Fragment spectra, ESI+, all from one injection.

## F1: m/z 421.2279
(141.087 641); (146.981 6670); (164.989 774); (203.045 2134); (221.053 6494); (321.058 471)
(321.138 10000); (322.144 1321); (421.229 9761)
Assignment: Main product ions: 221.053 C6H15NaO5P+, 146.981 C2H5NaO4P+, 141.087 C6H14NaO2+. Likely formula C18H39O7P ([M+Na]+, ion C18H39NaO7P+). Likely class: Organic phosphoric acids and derivatives. (p = 0.98). Retention 712 s.
Possible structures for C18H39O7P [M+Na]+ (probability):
  Tri(butoxyethyl)phosphate, CCCCOCCOP(=O)(OCCOCCCC)OCCOCCCC (17%)
  none of these (83%)

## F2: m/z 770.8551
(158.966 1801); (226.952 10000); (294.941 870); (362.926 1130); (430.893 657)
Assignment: Likely salt cluster ion: C11H7O18F6Na10+. (p = 0.90). Retention 718 s.

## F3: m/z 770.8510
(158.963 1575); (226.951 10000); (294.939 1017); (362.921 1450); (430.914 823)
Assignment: Likely salt cluster ion: C11H7O18F6Na10+. A better scan would help confirm this. (p = 0.88). Retention 720 s.

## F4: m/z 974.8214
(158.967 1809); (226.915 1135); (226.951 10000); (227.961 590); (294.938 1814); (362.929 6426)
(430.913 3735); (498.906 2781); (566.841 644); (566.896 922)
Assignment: Likely salt cluster ion: C14H14O28Na15+. (p = 0.65). Retention 720 s.

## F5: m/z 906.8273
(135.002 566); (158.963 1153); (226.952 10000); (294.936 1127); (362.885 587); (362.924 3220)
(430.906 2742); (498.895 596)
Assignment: Likely salt cluster ion: C13H13O26Na14+. (p = 0.90). Retention 723 s.

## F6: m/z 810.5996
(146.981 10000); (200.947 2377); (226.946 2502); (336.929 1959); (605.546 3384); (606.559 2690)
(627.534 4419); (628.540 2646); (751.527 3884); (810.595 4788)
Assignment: Losses from the precursor: C3H9N to 751.527. The ion is C46H85NO8P+. Retention 727 s.

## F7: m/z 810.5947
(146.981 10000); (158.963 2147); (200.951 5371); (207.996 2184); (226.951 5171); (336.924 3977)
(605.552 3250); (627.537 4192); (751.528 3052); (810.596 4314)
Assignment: The ion is C46H85NO8P+. A better scan would help confirm this. Retention 734 s.

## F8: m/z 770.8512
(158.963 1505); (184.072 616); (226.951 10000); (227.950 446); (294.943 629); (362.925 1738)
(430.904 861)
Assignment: Likely salt cluster ion: C11H7O18F6Na10+. A better scan would help confirm this. (p = 0.88). Retention 737 s.

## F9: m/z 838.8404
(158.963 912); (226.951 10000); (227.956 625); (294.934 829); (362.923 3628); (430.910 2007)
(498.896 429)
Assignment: Likely salt cluster ion: C12H8O20F6Na11+. (p = 0.89). Retention 737 s.

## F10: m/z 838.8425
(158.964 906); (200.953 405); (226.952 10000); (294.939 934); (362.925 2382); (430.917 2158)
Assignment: Likely salt cluster ion: C12H8O20F6Na11+. (p = 0.89). Retention 738 s.

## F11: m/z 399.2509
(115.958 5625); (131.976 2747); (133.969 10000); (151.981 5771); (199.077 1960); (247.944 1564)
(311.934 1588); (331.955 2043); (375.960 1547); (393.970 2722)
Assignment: Best ion formula, uncertain: C18H40O7P+. A better scan would help confirm this. Some main peaks are unassigned, so the spectrum may be mixed. Retention 759 s.

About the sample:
Source given for the study: animalia
Acquired on: maXis
Preparation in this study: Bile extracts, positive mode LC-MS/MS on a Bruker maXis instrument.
Method: positive mode LC-MS/MS, maXis
Material: bile
Data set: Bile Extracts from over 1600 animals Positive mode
Keywords: Bile Acids, Animals, Bile Salts
MassIVE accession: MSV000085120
